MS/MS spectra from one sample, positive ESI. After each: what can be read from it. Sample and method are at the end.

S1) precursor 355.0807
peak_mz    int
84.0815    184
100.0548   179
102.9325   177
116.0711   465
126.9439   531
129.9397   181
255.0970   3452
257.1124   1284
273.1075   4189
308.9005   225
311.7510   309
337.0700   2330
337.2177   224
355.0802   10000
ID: Losses from the precursor: H2O to 337.0700. Fragments with one fitting formula: 116.0711 C5H10NO2+. Tentative formulas, best first: C11H19N2O9S+, score 0.40. Observed at 3.6 min.

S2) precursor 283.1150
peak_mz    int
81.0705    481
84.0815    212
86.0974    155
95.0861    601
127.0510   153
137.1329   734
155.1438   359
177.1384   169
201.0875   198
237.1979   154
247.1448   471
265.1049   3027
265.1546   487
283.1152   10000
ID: Losses from the precursor: H2O to 265.1049. Tentative formulas, best first: C10H23N2O3S2+, score 0.58; C12H20NaO6+, score 0.17. If right, neutral C10H22N2O3S2, [M+H]+. Under C10H23N2O3S2+: assigned ions: 265.1049 C10H21N2O2S2+, 155.1438 C10H19O+, 137.1329 C10H17+, 127.0510 C5H7N2O2+, 95.0861 C7H11+, 86.0974 C5H12N+, 84.0815 C5H10N+, 81.0705 C6H9+. Observed at 3.6 min.

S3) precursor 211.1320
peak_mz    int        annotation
81.0342    8252       C5H5O+ (loss of C7H14O2)
81.0707    3481       C6H9+ (loss of C6H10O3)
83.0499    3623       C5H7O+ (loss of C7H12O2)
83.0861    4526       C6H11+ (loss of C6H8O3)
91.0549    3347       C7H7+ (loss of C5H12O3)
95.0498    4465       C6H7O+ (loss of C6H12O2)
97.0654    10000      C6H9O+ (loss of C6H10O2)
105.0703   2341       C8H9+ (loss of C4H10O3)
119.0860   2715       C9H11+ (loss of C3H8O3)
121.1014   1865       C9H13+ (loss of C3H6O3)
131.0858   2080       C10H11+ (loss of C2H8O3)
133.1015   2854       C10H13+ (loss of C2H6O3)
147.1171   3518       C11H15+ (loss of CH2O2 + H2O)
157.1017   2939       C12H13+ (loss of 3 H2O)
175.1119   3867       C12H15O+ (loss of 2 H2O)
193.1198   5728
193.1354   2766
211.1315   4502       precursor
ID: Best ion formula, uncertain: C12H19O3+. This scan alone may not settle the call. Estimated probability 0.83. Observed at 3.6 min.
Ranked candidates for C12H18O3 [M+H]+: 2-furan-octanoic acid, O=C(O)CCCCCCCc1ccco1, p=0.34; none of these, p=0.66

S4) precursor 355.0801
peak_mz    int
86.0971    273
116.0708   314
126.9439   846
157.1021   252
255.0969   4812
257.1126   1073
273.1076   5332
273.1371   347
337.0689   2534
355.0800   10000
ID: Fragments with one fitting formula: 116.0708 C5H10NO2+, 86.0971 C5H12N+. Observed at 3.6 min.

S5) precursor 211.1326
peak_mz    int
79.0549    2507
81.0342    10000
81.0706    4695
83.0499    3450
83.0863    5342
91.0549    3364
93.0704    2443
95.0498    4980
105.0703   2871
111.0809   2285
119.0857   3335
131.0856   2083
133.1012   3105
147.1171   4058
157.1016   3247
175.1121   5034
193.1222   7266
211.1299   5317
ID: Losses from the precursor: H2O to 193.1222, 2 H2O to 175.1121, 3 H2O to 157.1016, CH2O2 + H2O to 147.1171. Fragments with one fitting formula: 147.1171 C11H15+, 133.1012 C10H13+, 119.0857 C9H11+, 111.0809 C7H11O+, 105.0703 C8H9+, 95.0498 C6H7O+, 93.0704 C7H9+, 91.0549 C7H7+, 83.0863 C6H11+, 83.0499 C5H7O+, 81.0706 C6H9+, 81.0342 C5H5O+, 79.0549 C6H7+. Often a marker: 91.0549 (benzyl or tropylium); isomers are possible. Observed at 3.7 min.

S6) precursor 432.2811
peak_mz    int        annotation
87.0449    617        C4H7O2+
89.0604    10000      C4H9O2+ (piece *CCOCCO)
133.0862   7363       C6H13O3+ (piece *CCOCCOCCO)
177.1124   2249       C8H17O4+ (piece *CCOCCOCCOCCO)
415.2543   2222       C18H39O10+ (loss of NH3)
ID: [M+NH4]+ of C18H38O10, probably Nonaethylene glycol, OCCOCCOCCOCCOCCOCCOCCOCCOCCO. Estimated probability 0.88. Observed at 3.8 min.
Ranked candidates for C18H38O10 [M+NH4]+: Nonaethylene glycol, OCCOCCOCCOCCOCCOCCOCCOCCOCCO, p=0.88; none of these, p=0.12

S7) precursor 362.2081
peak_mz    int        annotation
100.0762   1508       C5H10NO+
116.0710   7480       C5H10NO2+
120.0812   9902       C8H10N+
131.0495   947        C9H7O+
201.1390   1447       C13H17N2+ (loss of C6H11NO4)
202.1230   849        C13H16NO+ (loss of C6H12N2O3)
230.1178   3350       C14H16NO2+ (loss of C5H12N2O2)
247.1444   10000      C14H19N2O2+ (loss of C5H9NO2)
263.1393   5005       C14H19N2O3+ (loss of C5H9NO)
345.1814   770        C19H25N2O4+ (loss of NH3)
362.2065   1080       precursor
ID: Tentatively Val-Phe-Pro, CC(C)C(N)C(=O)NC(Cc1ccccc1)C(=O)N1CCCC1C(=O)O or a related isomer (C19H27N3O4, [M+H]+). Likely class: Carboxylic acids and derivatives. Estimated probability 0.52. Observed at 4.0 min.

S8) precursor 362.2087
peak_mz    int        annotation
100.0762   1445       C5H10NO+
116.0710   7544       C5H10NO2+
120.0811   10000      C8H10N+
131.0494   857        C9H7O+
201.1388   1284       C13H17N2+ (loss of C6H11NO4)
202.1229   752        C13H16NO+ (loss of C6H12N2O3)
230.1178   2922       C14H16NO2+ (loss of C5H12N2O2)
247.1443   9487       C14H19N2O2+ (loss of C5H9NO2)
263.1392   5059       C14H19N2O3+ (loss of C5H9NO)
345.1809   877        C19H25N2O4+ (loss of NH3)
362.2039   1174
ID: Tentatively Val-Phe-Pro, CC(C)C(N)C(=O)NC(Cc1ccccc1)C(=O)N1CCCC1C(=O)O or a related isomer (C19H27N3O4, [M+H]+). Estimated probability 0.52. Observed at 4.1 min.

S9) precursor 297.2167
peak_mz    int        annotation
84.9601    213
177.1386   411        C11H17N2+ (loss of C5H12O3)
223.1441   210        C12H19N2O2+ (loss of C4H10O)
232.9284   1241
250.9387   682
261.1962   2627       C16H25N2O+ (loss of 2 H2O)
279.2068   4900       C16H27N2O2+ (loss of H2O)
297.2171   10000      precursor
ID: Likely formula C16H28N2O3 ([M+H]+, ion C16H29N2O3+). Estimated probability 0.82. Observed at 4.1 min.

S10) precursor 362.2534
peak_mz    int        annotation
81.0706    1417       C6H9+
99.0811    3074       C6H11O+
100.0764   1638
113.0965   1753       C7H13O+
116.0711   6821
120.0812   10000
131.0497   1003       C9H7O+
155.1068   1697       C9H15O2+
173.1175   2876       C9H17O3+ (loss of C9H19NO3)
196.1335   1017       C11H18NO2+ (loss of C7H18O4)
201.1392   1205
230.1179   2881
232.1547   6318       C11H22NO4+ (loss of C7H14O2)
247.1444   9580
263.1394   5479
291.1954   972        C18H27O3+ (loss of H9NO3)
344.2427   1362       C18H34NO5+ (loss of H2O)
362.2528   2773       precursor
ID: Best ion formula, uncertain: C18H36NO6+. This spectrum alone may not be enough to confirm it. Estimated probability 0.61. Observed at 4.2 min.

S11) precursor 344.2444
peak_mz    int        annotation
86.0971    2445       C5H12N+
89.0605    1537
123.0804   2124       C8H11O+
142.1230   7495       C8H16NO+
158.1178   10000      C8H16NO2+ (loss of C10H18O3)
173.1176   2317       C9H17O3+ (loss of C9H17NO2)
214.1444   1943       C11H20NO3+ (loss of C7H14O2)
222.1497   1628
232.1547   5259       C11H22NO4+ (loss of C7H12O)
240.1602   1677       C13H22NO3+ (loss of C5H12O2)
244.1537   2255
254.1749   1473       C14H24NO3+ (loss of C4H10O2)
258.1700   3501       C13H24NO4+ (loss of C5H10O)
275.0802   2708
291.1962   1283       C18H27O3+ (loss of 2 H2O + NH3)
308.2221   2903       C18H30NO3+ (loss of 2 H2O)
326.2330   5854       C18H32NO4+ (loss of H2O)
344.2452   7900       precursor
ID: Best ion formula, uncertain: C18H34NO5+. This scan alone may not settle the call. Estimated probability 0.65. Observed at 4.4 min.

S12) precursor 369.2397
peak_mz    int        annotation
142.9387   1735
177.1396   252        C11H17N2+ (loss of C8H16O5)
223.1451   211        C12H19N2O2+ (loss of C7H14O3)
249.1104   468
287.2143   175        C18H27N2O+ (loss of CH6O4)
309.2186   183        C17H29N2O3+ (loss of C2H4O2)
315.2085   772        C19H27N2O2+ (loss of 3 H2O)
333.2171   2043       C19H29N2O3+ (loss of 2 H2O)
351.2283   4314       C19H31N2O4+ (loss of H2O)
351.2714   220
369.2388   10000      precursor
ID: Likely formula C19H32N2O5 ([M+H]+, ion C19H33N2O5+). Estimated probability 0.82. Observed at 4.4 min.
Ranked candidates for C19H32N2O5 [M+H]+: O=C(O)CCCCCCC1C(=O)NC(=O)N1CCC(O)C1CCCCC1, p=0.37; none of these, p=0.63

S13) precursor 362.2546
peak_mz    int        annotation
90.9774    1697
93.0706    1594       C7H9+
99.0809    1960       C6H11O+
113.0967   1932       C7H13O+
130.1230   1537
135.0807   1517       C9H11O+
149.0968   1691       C10H13O+
153.0912   4719       C9H13O2+
155.1067   1748       C9H15O2+
160.1333   10000      C8H18NO2+
167.1067   3350       C10H15O2+ (loss of C8H21NO4)
171.1019   3899       C9H15O3+ (loss of C9H21NO3)
173.1173   2964       C9H17O3+ (loss of C9H19NO3)
185.1171   3894       C10H17O3+ (loss of C8H19NO3)
232.1543   7676       C11H22NO4+ (loss of C7H14O2)
303.1185   2277
318.1510   1755
344.2442   2974       C18H34NO5+ (loss of H2O)
ID: Best ion formula, uncertain: C18H36NO6+. This spectrum alone may not be enough to confirm it. Estimated probability 0.65. Observed at 4.5 min.

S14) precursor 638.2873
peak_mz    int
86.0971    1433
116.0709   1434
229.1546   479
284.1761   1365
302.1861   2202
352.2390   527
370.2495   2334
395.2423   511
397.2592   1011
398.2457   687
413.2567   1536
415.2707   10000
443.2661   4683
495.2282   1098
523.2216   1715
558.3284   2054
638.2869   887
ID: Fragments with one fitting formula: 116.0709 C5H10NO2+, 86.0971 C5H12N+. Observed at 4.6 min.

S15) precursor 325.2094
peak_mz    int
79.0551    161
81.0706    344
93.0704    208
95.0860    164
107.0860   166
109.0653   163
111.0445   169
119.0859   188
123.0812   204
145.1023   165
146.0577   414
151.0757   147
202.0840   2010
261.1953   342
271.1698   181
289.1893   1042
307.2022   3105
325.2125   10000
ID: Losses from the precursor: 2 H2O to 289.1893. Fragments with one fitting formula: 123.0812 C8H11O+, 119.0859 C9H11+, 111.0445 C6H7O2+, 109.0653 C7H9O+, 107.0860 C8H11+, 95.0860 C7H11+, 93.0704 C7H9+, 81.0706 C6H9+, 79.0551 C6H7+. Observed at 4.7 min.

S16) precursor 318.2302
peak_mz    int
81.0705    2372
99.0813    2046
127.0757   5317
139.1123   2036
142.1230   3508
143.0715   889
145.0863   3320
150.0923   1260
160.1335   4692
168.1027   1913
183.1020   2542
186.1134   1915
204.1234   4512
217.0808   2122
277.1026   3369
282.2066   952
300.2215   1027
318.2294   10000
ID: Losses from the precursor: H2O to 300.2215. Fragments with one fitting formula: 143.0715 C7H11O3+, 139.1123 C9H15O+, 99.0813 C6H11O+, 81.0705 C6H9+. Observed at 4.7 min.

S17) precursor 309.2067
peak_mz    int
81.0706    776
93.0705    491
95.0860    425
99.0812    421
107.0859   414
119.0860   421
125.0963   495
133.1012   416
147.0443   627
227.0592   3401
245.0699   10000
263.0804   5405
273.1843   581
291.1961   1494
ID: Composition C18H29O4+; not identified further. Much of the strong signal is not assigned to this ion. Observed at 4.8 min.

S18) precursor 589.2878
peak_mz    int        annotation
116.0710   1185       C5H10NO2+
218.1179   4836       C13H16NO2+
227.1030   2600       C10H15N2O4+
246.1128   10000      C14H16NO3+
345.1813   2051       C19H25N2O4+
ID: Best ion formula, uncertain: C29H41N4O9+. Estimated probability 0.69. Observed at 4.9 min.

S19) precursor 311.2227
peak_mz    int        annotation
79.0549    2973       C6H7+
81.0706    8263       C6H9+
93.0706    2630       C7H9+
95.0863    3420       C7H11+
97.1017    5585       C7H13+
99.0811    2375       C6H11O+
105.0705   3116       C8H9+
107.0861   7788       C8H11+
119.0862   2508       C9H11+ (loss of C9H20O4)
125.0965   8891       C8H13O+ (loss of C10H18O3)
133.1014   3196       C10H13+ (loss of C8H18O4)
139.1122   2570       C9H15O+ (loss of C9H16O3)
168.1385   3712
189.1124   7761       C9H17O4+ (loss of C9H14)
196.1337   2745
235.1696   6211       C15H23O2+ (loss of C3H8O2)
275.2002   8687       C18H27O2+ (loss of 2 H2O)
293.2195   10000
ID: Best ion formula, uncertain: C18H31O4+. Estimated probability 0.78. Observed at 5.0 min.

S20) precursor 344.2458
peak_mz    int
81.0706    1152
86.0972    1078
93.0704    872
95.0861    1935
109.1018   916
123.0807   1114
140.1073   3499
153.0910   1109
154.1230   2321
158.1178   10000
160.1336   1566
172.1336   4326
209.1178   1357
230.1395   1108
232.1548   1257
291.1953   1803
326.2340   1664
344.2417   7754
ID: Fragments with one fitting formula: 109.1018 C8H13+, 95.0861 C7H11+, 93.0704 C7H9+, 86.0972 C5H12N+, 81.0706 C6H9+. Observed at 5.1 min.

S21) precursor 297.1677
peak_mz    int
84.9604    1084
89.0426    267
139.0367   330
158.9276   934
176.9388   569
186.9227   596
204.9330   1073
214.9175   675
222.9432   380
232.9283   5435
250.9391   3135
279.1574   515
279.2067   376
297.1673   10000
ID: Reads as inorganic or metal-containing ion. Estimated probability 0.80. Observed at 5.1 min.

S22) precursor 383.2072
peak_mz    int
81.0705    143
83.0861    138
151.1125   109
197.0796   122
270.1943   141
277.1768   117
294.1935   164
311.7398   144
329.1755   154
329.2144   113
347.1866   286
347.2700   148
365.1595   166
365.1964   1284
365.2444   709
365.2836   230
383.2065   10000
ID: Losses from the precursor: H2O to 365.1964, 2 H2O to 347.1866, 3 H2O to 329.1755. Fragments with one fitting formula: 151.1125 C10H15O+, 83.0861 C6H11+, 81.0705 C6H9+. Observed at 5.2 min.

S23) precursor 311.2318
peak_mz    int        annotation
81.0719    666
99.0824    460
111.0826   424
163.1233   595        C10H15N2+ (loss of C7H16O3)
168.1385   6348       C10H18NO+ (loss of C7H13NO2)
191.1554   649        C12H19N2+ (loss of C5H12O3)
196.1336   4255       C11H18NO2+ (loss of C6H13NO)
237.1600   2247       C13H21N2O2+ (loss of C4H10O)
275.2127   3398       C17H27N2O+ (loss of 2 H2O)
293.2228   10000      C17H29N2O2+ (loss of H2O)
311.2333   9668       precursor
ID: Likely formula C17H30N2O3 ([M+H]+, ion C17H31N2O3+). Estimated probability 0.74. Observed at 5.2 min.

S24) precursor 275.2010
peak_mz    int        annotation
93.0705    1290       C7H9+ (loss of C11H18O2)
105.0704   1934       C8H9+ (loss of C10H18O2)
119.0855   1339       C9H11+ (loss of C9H16O2)
123.0806   1412       C8H11O+ (loss of C10H16O)
131.0860   1439       C10H11+ (loss of C8H16O2)
133.1015   2275       C10H13+ (loss of C8H14O2)
145.1019   1753       C11H13+ (loss of C7H14O2)
159.1170   1559       C12H15+ (loss of C6H12O2)
161.0968   1614       C11H13O+ (loss of C7H14O)
169.1018   1350
177.1275   1373       C12H17O+ (loss of C6H10O)
187.1127   1837       C13H15O+ (loss of C5H12O)
202.0755   1528
210.9505   3435
211.0809   1683
239.1806   1616       C18H23+ (loss of 2 H2O)
257.1908   3149       C18H25O+ (loss of H2O)
275.2010   10000      precursor
ID: Composition C18H27O2+; not identified further. Estimated probability 1.00. Observed at 5.2 min.

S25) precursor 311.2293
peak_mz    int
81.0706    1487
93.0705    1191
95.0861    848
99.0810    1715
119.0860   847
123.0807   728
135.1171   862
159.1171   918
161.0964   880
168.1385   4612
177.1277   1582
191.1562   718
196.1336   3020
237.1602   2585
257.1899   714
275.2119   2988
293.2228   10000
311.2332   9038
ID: Fragments with one fitting formula: 99.0810 C6H11O+, 95.0861 C7H11+, 93.0705 C7H9+, 81.0706 C6H9+. Observed at 5.2 min.

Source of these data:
Sample origin: Mus musculus
MS platform: Q Exactive
Extract: methanol-water (4:1)
Material: feces
Method: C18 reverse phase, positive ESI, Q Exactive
Health: healthy
Dataset: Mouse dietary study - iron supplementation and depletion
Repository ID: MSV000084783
